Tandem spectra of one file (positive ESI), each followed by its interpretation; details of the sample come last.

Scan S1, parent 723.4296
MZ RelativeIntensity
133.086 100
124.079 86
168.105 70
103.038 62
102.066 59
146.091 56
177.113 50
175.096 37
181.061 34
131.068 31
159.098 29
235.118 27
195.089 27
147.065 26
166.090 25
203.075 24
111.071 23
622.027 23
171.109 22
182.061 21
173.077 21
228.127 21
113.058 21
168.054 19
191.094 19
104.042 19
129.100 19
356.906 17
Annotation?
Fragments with one fitting formula: 103.038 C4H7O3+. RT = 3.3 min

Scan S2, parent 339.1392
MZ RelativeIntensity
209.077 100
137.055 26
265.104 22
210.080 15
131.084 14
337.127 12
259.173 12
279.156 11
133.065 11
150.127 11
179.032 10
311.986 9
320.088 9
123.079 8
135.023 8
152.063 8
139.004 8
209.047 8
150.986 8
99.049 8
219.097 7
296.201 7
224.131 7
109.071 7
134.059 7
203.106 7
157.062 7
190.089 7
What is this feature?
Losses from the precursor: HPO3 to 259.173. Fragments with one fitting formula: 150.127 C10H16N+. RT = 3.0 min

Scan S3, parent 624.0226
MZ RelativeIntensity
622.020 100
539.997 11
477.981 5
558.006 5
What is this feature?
Reads as inorganic or metal-containing ion. This scan alone may not settle the call. (p = 0.75). RT = 3.2 min

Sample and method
Organism: Homo sapiens
Acquired on: maXis
Preparation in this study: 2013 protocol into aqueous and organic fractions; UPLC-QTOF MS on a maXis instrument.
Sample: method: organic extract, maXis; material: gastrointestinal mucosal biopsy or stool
Dataset: Human dataset
Keywords: Human, Gastrointestinal tract
